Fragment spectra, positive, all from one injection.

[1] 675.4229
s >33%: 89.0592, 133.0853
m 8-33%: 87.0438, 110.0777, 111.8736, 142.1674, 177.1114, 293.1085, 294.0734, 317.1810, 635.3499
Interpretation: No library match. No confident formula. By mass alone: 89.0592 C4H9O2+, 87.0438 C4H7O2+. Possible markers: 89.0592 (polyethylene glycol unit). RT 12.9 min.

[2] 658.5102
s >33%: 89.0595 [C4H9O2+], 133.0858
m 8-33%: 87.0438 [C4H7O2+], 177.1122, 459.2796 [C20H43O11+]
w <8%: 131.0702, 221.1385, 283.1750, 371.2274, 415.2538, 501.2458, 658.5095 [C33H72NO11+ precursor]
Interpretation: C33H72NO11+; most likely C33H68O11 as [M+NH4]+. No structure assigned. Class: Organooxygen compounds. Estimated probability 0.78. RT 12.9 min.
Structure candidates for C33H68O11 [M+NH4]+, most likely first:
  C13-Alcohol-10-ethoxylate, CCCCCCCCCCCCCOCCOCCOCCOCCOCCOCCOCCOCCOCCOCCO 0.23
  CCCCCCCCCCCC(C)OCCOCCOCCOCCOCCOCCOCCOCCOCCOCCO 0.20
  CC(C)CCCCCCCCCCOCCOCCOCCOCCOCCOCCOCCOCCOCCOCCO 0.05
  other 0.52

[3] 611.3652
s >33%: 443.1774 [C28H28O3P+], 499.2400 [C32H36O3P+]
m 8-33%: 387.1147 [C24H20O3P+], 555.3026 [C36H44O3P+ loss of C4H8]
w <8%: 367.1456, 611.3655 [C40H52O3P+ precursor]
Interpretation: Ion formula probably C40H52O3P+. Class: Benzene and substituted derivatives. Estimated probability 0.66. RT 12.9 min.
Structure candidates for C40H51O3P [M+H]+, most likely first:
  CC(C)(C)c1ccc(OP(Oc2ccc(-c3ccccc3)cc2)Oc2ccc(C(C)(C)C)cc2C(C)(C)C)c(C(C)(C)C)c1 (in silico) 0.10
  other 0.90

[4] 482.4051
s >33%: 89.0595, 133.0858, 283.1753 [C12H27O7+]
m 8-33%: 177.1122
w <8%: 87.0439, 195.1226 [C8H19O5+], 239.1490 [C10H23O6+]
Interpretation: C25H56NO7+; most likely C25H52O7 as [M+NH4]+. No structure assigned. Class: Organooxygen compounds. Estimated probability 0.89. RT 12.9 min.
Structure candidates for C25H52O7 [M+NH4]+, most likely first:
  CCCCCCCCCCCCCOCCOCCOCCOCCOCCOCCO 0.27
  CCCCCCCCCCCC(C)OCCOCCOCCOCCOCCOCCO (in silico) 0.08
  other 0.65

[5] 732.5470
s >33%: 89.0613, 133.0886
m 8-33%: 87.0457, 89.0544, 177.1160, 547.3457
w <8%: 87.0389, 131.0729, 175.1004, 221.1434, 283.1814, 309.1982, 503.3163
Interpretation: Ion formula probably C36H78NO13+. This scan alone may not settle the call. Some main peaks are unassigned, so the spectrum may be mixed. RT 13.0 min.

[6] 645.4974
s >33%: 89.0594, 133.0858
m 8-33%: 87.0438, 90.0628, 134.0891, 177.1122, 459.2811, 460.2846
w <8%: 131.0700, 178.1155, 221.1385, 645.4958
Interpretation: C32H70NO11+; most likely C32H66O11 as [M+NH4]+. No structure assigned. Class: Organooxygen compounds. What was isolated is the M+1 isotope of that ion. Estimated probability 0.84. RT 13.0 min.

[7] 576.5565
s >33%: 89.0594, 195.1224 [C8H19O5+]
m 8-33%: 133.0857
w <8%: 107.0701, 151.0964 [C6H15O4+], 177.1122
Interpretation: C34H74NO5+; most likely C34H70O5 as [M+NH4]+. No structure assigned. Estimated probability 0.87. RT 13.0 min.
Structure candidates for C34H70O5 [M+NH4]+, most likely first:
  CCCCCCCCCCCCCCCCCCCCCCCCCCOCCOCCOCCOCCO (in silico) 0.17
  CCCCCCCCCCCCCOCCOCCOCCOCCOCCCCCCCCCCCCC 0.07
  other 0.76

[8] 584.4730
s >33%: 89.0594 [C4H9O2+], 133.0856, 371.2266 [C16H35O9+]
m 8-33%: 177.1120
w <8%: 87.0438 [C4H7O2+], 221.1380, 239.1487, 283.1748, 327.2007
Interpretation: [M+NH4]+ of C30H62O9; a weak lead is CCCCCCCCCCCCCCOCCOCCOCCOCCOCCOCCOCCOCCO or something close to it. Class: Organooxygen compounds. Estimated probability 0.60. RT 13.0 min.
Structure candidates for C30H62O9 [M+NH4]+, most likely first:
  CCCCCCCCCCCCCCOCCOCCOCCOCCOCCOCCOCCOCCO 0.60
  other 0.40

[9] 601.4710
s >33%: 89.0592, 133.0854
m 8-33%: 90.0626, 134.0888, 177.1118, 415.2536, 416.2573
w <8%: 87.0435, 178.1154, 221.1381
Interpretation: [M+NH4]+ of C30H62O10; probably Polidocanol, CCCCCCCCCCCCOCCOCCOCCOCCOCCOCCOCCOCCOCCO or a near isomer. Class: Organooxygen compounds. What was isolated is the M+1 isotope of that ion. Estimated probability 0.73. RT 13.0 min.

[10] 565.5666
s >33%: 281.2956, 282.2794 [C18H36NO+], 299.3061, 310.3106 [C20H40NO+]
m 8-33%: 309.3267 [C20H41N2+], 327.3370 [C20H43N2O+], 565.5653 [C36H73N2O2+ precursor]
Interpretation: [M+H]+ of C36H72N2O2; a weak lead is N-[2-(hexadecanoylamino)ethyl]octadecanamide, CCCCCCCCCCCCCCCCCC(=O)NCCNC(=O)CCCCCCCCCCCCCCC or something close to it. Class: Fatty Acyls. Estimated probability 0.65. RT 13.1 min.
Structure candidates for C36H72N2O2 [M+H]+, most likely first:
  N-[2-(hexadecanoylamino)ethyl]octadecanamide, CCCCCCCCCCCCCCCCCC(=O)NCCNC(=O)CCCCCCCCCCCCCCC 0.65
  other 0.35

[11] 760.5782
s >33%: 89.0594 [C4H9O2+], 133.0857, 547.3317 [C24H51O13+]
m 8-33%: 87.0438 [C4H7O2+], 177.1121, 760.5767 [C38H82NO13+ precursor]
w <8%: 117.0908, 131.0702 [C6H11O3+], 175.0968, 221.1382 [C10H21O5+], 265.1635, 283.1742, 299.0620, 309.1905 [C14H29O7+], 353.2175, 415.2526, 459.2809, 503.3055
Interpretation: C38H82NO13+; most likely C38H78O13 as [M+NH4]+. No structure assigned. Class: Organooxygen compounds. Estimated probability 0.81. RT 13.1 min.
Structure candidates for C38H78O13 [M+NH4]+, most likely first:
  CCCCCCCCCCCCCCOCCOCCOCCOCCOCCOCCOCCOCCOCCOCCOCCOCCO 0.36
  CCCCCCCCCCCCC(C)OCCOCCOCCOCCOCCOCCOCCOCCOCCOCCOCCOCCO (in silico) 0.03
  other 0.61

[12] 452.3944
s >33%: 89.0593, 133.0856, 239.1489 [C10H23O6+]
m 8-33%: 177.1120
w <8%: 87.0436, 151.0961 [C6H15O4+], 195.1224 [C8H19O5+], 197.1895 [C13H25O+]
Interpretation: [M+NH4]+ of C24H50O6; probably CCCCCCCCCCCCCCOCCOCCOCCOCCOCCO or a near isomer. Class: Organooxygen compounds. Estimated probability 0.75. RT 13.1 min.
Structure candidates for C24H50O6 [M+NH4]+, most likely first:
  CCCCCCCCCCCCCCOCCOCCOCCOCCOCCO 0.75
  other 0.25

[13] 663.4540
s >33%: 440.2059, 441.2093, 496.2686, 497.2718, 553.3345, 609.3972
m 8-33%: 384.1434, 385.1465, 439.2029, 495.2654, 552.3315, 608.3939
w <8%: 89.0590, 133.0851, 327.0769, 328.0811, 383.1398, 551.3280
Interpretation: C42H64O4P+; most likely C42H63O4P as [M+H]+. No structure assigned. Some main peaks are unassigned, so the spectrum may be mixed. RT 13.1 min.

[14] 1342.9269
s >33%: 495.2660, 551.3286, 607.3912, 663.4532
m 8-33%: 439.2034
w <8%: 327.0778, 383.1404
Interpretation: Ion formula probably C84H130NO8P2+. This ion alone may not settle the call. Some main peaks are unassigned, so the spectrum may be mixed. RT 13.2 min.

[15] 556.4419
s >33%: 89.0595 [C4H9O2+], 133.0859, 371.2276 [C16H35O9+]
m 8-33%: 177.1123
w <8%: 87.0439 [C4H7O2+], 221.1388, 283.1757, 327.2017 [C14H31O8+]
Interpretation: [M+NH4]+ of C28H58O9; probably Octaethylene glycol monododecyl ether, CCCCCCCCCCCCOCCOCCOCCOCCOCCOCCOCCOCCO or a near isomer. Class: Organooxygen compounds. Estimated probability 0.71. RT 13.2 min.
Structure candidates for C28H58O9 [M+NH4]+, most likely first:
  Octaethylene glycol monododecyl ether, CCCCCCCCCCCCOCCOCCOCCOCCOCCOCCOCCOCCO 0.71
  other 0.29

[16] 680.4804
s >33%: 439.2030 [C26H32O4P+], 495.2651 [C30H40O4P+], 551.3275 [C34H48O4P+], 607.3903 [C38H56O4P+ loss of C4H11N]
m 8-33%: 89.0592, 383.1401 [C22H24O4P+], 663.4521 [C42H64O4P+ loss of NH3]
w <8%: 133.0853
Interpretation: [M+NH4]+ of C42H63O4P; best candidate, uncertain: Tris(2,4-di-tert-butylphenyl)phosphate, CC(C)(C)c1ccc(OP(=O)(Oc2ccc(C(C)(C)C)cc2C(C)(C)C)Oc2ccc(C(C)(C)C)cc2C(C)(C)C)c(C(C)(C)C)c1. Class: Organic phosphoric acids and derivatives. Estimated probability 0.63. RT 13.2 min.
Structure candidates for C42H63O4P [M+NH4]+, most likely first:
  Tris(2,4-di-tert-butylphenyl)phosphate, CC(C)(C)c1ccc(OP(=O)(Oc2ccc(C(C)(C)C)cc2C(C)(C)C)Oc2ccc(C(C)(C)C)cc2C(C)(C)C)c(C(C)(C)C)c1 0.63
  other 0.37

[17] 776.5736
s >33%: 89.0594 [C4H9O2+], 133.0858
m 8-33%: 87.0438 [C4H7O2+], 113.0707, 177.1123, 495.2670, 551.3296, 591.3600, 607.3900, 663.4542, 776.5790 [C38H82NO14+ precursor]
w <8%: 131.0703 [C6H11O3+], 175.0964 [C8H15O4+], 221.1385 [C10H21O5+], 283.1786, 439.2013, 503.3105, 708.5011
Interpretation: Ion formula probably C38H82NO14+. Class: Organooxygen compounds. Estimated probability 0.50. RT 13.2 min.
Structure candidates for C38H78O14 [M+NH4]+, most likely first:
  CCCCCCCCCCCCOCCOCCOCCOCCOCCOCCOCCOCCOCCOCCOCCOCCOCCO 0.42
  other 0.58

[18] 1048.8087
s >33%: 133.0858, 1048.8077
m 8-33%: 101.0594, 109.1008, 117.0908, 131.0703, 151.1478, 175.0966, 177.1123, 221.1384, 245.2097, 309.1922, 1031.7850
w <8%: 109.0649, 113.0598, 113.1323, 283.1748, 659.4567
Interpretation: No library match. No confident formula. By mass alone: 151.1478 C11H19+, 131.0703 C6H11O3+, 117.0908 C6H13O2+, 113.1323 C8H17+, 113.0598 C6H9O2+, 109.1008 C8H13+, 109.0649 C7H9O+, 101.0594 C5H9O2+. RT 13.2 min.

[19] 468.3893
s >33%: 89.0595, 133.0858, 283.1752 [C12H27O7+]
m 8-33%: 177.1122
w <8%: 195.1226 [C8H19O5+], 239.1490 [C10H23O6+]
Interpretation: C24H54NO7+; most likely C24H50O7 as [M+NH4]+. No structure assigned. Class: Organooxygen compounds. Estimated probability 0.84. RT 13.3 min.
Structure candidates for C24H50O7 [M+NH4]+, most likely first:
  Hexaethylene glycol monododecyl ether, CCCCCCCCCCCCOCCOCCOCCOCCOCCOCCO 0.38
  CCCCCCCCCCC(C)OCCOCCOCCOCCOCCOCCO (in silico) 0.05
  other 0.57

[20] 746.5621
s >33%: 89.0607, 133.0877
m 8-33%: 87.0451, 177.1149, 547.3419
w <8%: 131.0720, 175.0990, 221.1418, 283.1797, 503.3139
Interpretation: Ion formula probably C37H80NO13+. RT 13.3 min.

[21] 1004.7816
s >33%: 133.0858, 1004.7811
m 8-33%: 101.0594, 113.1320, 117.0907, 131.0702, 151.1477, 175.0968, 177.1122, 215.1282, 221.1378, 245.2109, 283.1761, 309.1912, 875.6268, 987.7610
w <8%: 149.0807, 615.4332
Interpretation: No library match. No confident formula. By mass alone: 151.1477 C11H19+, 149.0807 C6H13O4+, 131.0702 C6H11O3+, 117.0907 C6H13O2+, 113.1320 C8H17+, 101.0594 C5H9O2+. RT 13.3 min.

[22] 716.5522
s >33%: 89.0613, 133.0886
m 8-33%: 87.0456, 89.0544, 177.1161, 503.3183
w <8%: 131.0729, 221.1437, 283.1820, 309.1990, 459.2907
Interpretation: Ion formula probably C36H78NO12+. This scan alone may not settle the call. Some main peaks are unassigned, so the spectrum may be mixed. RT 13.3 min.

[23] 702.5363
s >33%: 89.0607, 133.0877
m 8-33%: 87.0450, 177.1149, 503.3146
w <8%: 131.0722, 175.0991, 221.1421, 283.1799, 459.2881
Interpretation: Ion formula probably C35H76NO12+. RT 13.3 min.

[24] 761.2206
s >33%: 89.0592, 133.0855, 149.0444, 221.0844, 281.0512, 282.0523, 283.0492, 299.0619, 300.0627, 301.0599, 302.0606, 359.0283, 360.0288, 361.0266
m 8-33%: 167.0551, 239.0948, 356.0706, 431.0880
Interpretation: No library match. No confident formula. By mass alone: 149.0444 C5H9O5+, 89.0592 C4H9O2+. Possible markers: 89.0592 (polyethylene glycol unit). RT 13.4 min.

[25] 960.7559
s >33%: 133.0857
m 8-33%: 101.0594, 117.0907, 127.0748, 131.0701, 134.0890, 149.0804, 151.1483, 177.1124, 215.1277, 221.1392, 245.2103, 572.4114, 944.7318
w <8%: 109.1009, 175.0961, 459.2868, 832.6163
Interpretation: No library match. No confident formula. By mass alone: 151.1483 C11H19+, 149.0804 C6H13O4+, 131.0701 C6H11O3+, 127.0748 C7H11O2+, 117.0907 C6H13O2+, 109.1009 C8H13+, 101.0594 C5H9O2+. RT 13.4 min.

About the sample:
Species named by the depositors: Amycolatopsis japonicum
MS platform: Orbitrap ID-X
Preparation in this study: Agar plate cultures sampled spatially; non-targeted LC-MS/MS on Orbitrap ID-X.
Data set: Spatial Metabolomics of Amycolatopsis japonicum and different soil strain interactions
